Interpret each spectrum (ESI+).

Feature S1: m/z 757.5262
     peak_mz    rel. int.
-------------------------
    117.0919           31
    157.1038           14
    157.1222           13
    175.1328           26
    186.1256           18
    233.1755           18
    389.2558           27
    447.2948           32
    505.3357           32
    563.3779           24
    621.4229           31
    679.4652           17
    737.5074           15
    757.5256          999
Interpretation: Tentative composition C42H75N2NaO6P+. This ion alone may not settle the call. Observed at 565 s.
Assigned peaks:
757.5256 = C42H75N2NaO6P+ (precursor)
186.1256 = C11H17NNa+
175.1328 = C9H19O3+
157.1222 = C9H17O2+
117.0919 = C6H13O2+

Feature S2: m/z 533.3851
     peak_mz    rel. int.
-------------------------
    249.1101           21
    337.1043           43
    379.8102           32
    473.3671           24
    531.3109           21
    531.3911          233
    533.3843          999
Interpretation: Tentative composition C30H54NaO6+. This ion alone may not settle the call. Observed at 569 s.

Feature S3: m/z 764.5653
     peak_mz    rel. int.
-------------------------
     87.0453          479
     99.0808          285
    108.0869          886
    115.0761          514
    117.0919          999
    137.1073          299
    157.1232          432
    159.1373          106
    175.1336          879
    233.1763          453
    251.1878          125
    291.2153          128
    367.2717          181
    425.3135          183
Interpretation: Tentatively the lipid PC O-36:6 (C44H78NO7P, [M+H]+). A better scan would help confirm this. Observed at 576 s.
Assigned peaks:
233.1763 = C12H25O4+
175.1336 = C9H19O3+
159.1373 = C9H19O2+
157.1232 = C9H17O2+
117.0919 = C6H13O2+
115.0761 = C6H11O2+
99.0808 = C6H11O+
87.0453 = C4H7O2+

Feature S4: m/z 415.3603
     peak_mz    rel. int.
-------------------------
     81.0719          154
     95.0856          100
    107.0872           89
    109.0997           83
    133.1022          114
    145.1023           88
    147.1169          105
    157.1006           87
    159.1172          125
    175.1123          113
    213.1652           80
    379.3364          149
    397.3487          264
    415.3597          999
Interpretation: Tentative composition C28H47O2+. Class: Steroids and steroid derivatives. Observed at 550 s.
Assigned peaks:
415.3597 = C28H47O2+ (precursor)
397.3487 = C28H45O+
379.3364 = C28H43+
213.1652 = C16H21+
175.1123 = C12H15O+
159.1172 = C12H15+
157.1006 = C12H13+
147.1169 = C11H15+
145.1023 = C11H13+
133.1022 = C10H13+
109.0997 = C8H13+
107.0872 = C8H11+
95.0856 = C7H11+

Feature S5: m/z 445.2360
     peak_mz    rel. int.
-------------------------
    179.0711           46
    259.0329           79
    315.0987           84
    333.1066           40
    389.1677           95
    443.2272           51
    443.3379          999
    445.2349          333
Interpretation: Tentative composition C20H39NaO7P+. Much of the strong signal is not assigned to this ion. Observed at 591 s.

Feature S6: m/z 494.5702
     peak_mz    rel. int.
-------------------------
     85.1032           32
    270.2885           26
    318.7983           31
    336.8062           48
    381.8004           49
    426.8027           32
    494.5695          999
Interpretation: Likely inorganic or metal-containing ion. Observed at 581 s.

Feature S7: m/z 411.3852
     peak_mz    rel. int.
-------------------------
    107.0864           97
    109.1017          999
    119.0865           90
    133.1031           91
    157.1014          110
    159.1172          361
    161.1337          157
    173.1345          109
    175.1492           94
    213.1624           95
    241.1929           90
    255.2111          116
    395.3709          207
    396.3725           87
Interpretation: Ion C26H51O3+, likely [M+H]+ of C26H50O3; structure open. A better scan would help confirm this. Observed at 557 s.
Assigned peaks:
175.1492 = C13H19+
173.1345 = C13H17+
161.1337 = C12H17+
159.1172 = C12H15+
133.1031 = C10H13+
119.0865 = C9H11+
109.1017 = C8H13+
107.0864 = C8H11+

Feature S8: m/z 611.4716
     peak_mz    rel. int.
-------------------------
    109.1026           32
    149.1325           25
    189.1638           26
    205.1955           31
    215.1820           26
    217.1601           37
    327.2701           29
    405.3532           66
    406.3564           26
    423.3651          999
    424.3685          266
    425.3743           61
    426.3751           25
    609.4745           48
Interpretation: Ion C39H63O5+, likely [M+H]+ of C39H62O5; structure open. Class: Prenol lipids. Observed at 581 s.
Assigned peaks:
423.3651 = C30H47O+

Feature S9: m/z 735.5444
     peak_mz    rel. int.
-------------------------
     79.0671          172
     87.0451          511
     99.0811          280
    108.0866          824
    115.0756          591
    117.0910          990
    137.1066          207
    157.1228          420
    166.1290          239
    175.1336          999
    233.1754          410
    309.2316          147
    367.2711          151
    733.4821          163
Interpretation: Tentative composition C42H76N2O6P+. A better scan would help confirm this. Observed at 566 s.
Assigned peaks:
175.1336 = C9H19O3+
157.1228 = C9H17O2+
137.1066 = C8H13N2+
117.0910 = C6H13O2+
115.0756 = C6H11O2+
99.0811 = C6H11O+
87.0451 = C4H7O2+

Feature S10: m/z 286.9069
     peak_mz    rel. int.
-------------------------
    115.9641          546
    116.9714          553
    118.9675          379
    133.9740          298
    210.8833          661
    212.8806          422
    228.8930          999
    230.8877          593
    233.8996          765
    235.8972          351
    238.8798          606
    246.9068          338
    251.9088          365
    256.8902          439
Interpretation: Likely inorganic or metal-containing ion. Observed at 626 s.

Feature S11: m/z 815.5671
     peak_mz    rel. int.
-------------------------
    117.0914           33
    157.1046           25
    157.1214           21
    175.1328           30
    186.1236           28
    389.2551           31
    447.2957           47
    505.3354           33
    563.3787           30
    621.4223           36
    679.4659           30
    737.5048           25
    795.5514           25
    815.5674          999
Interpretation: Tentative composition C46H81NaO8P+. This ion alone may not settle the call. Observed at 593 s.
Assigned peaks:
737.5048 = C40H75NaO8P+
563.3787 = C31H57NaO5P+
175.1328 = C9H19O3+
157.1214 = C9H17O2+
117.0914 = C6H13O2+

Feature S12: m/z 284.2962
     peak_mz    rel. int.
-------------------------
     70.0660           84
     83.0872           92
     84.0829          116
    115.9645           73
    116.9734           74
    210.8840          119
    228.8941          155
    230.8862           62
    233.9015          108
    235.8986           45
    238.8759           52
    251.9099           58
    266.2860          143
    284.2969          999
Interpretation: Ion C18H38NO+, likely [M+H]+ of C18H37NO; structure open. Observed at 561 s.

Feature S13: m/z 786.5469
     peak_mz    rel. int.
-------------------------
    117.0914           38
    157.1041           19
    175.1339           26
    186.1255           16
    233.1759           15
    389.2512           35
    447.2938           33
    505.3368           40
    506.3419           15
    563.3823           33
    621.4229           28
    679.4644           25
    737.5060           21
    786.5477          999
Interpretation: Tentative composition C44H78NNaO7P+. This ion alone may not settle the call. Observed at 576 s.
Assigned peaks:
786.5477 = C44H78NNaO7P+ (precursor)
233.1759 = C12H25O4+
186.1255 = C11H17NNa+
175.1339 = C9H19O3+
117.0914 = C6H13O2+

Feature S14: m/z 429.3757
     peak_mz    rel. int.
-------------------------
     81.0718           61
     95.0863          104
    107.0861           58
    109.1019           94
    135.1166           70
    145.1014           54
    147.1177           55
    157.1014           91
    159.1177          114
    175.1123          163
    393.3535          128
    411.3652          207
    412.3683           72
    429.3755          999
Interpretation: [M+H]+ of C29H48O2; a weak lead is CCC(CCC(C)C1CCC2C3C(=O)C=C4CC(O)CCC4(C)C3CCC12C)C(C)C or something close to it. Class: Steroids and steroid derivatives. Observed at 564 s.
Chance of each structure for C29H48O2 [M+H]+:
CCC(CCC(C)C1CCC2C3C(=O)C=C4CC(O)CCC4(C)C3CCC12C)C(C)C: 0.35
CCC(CCC(C)C1CCC2C3C(C=O)=C4CC(O)CCC4(C)C3CCC12C)C(C)C: 0.07
Stigmastane-3,6-dione, CCC(CCC(C)C1CCC2C3CC(=O)C4CC(=O)CCC4(C)C3CCC12C)C(C)C: 0.05
something else: 0.53
Assigned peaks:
429.3755 = C29H49O2+ (precursor)
411.3652 = C29H47O+
393.3535 = C29H45+
175.1123 = C12H15O+
159.1177 = C12H15+
157.1014 = C12H13+
147.1177 = C11H15+
145.1014 = C11H13+
135.1166 = C10H15+
109.1019 = C8H13+
107.0861 = C8H11+
95.0863 = C7H11+
81.0718 = C6H9+

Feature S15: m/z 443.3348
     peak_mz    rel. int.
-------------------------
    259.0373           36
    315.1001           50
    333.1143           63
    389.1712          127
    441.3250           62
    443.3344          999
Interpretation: Tentative composition C30H44NaO+. This ion alone may not settle the call. Observed at 586 s.

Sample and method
Organism: Homo sapiens
Instrument: maXis
Preparation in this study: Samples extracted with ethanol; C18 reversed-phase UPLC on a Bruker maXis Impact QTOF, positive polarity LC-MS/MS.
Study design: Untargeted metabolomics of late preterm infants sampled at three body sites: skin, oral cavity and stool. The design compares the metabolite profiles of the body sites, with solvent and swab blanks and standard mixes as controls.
Method: C18 RP-UPLC maXis Impact positive mode
Clinical group: healthy late preterm infant
Material: oral cavity swab
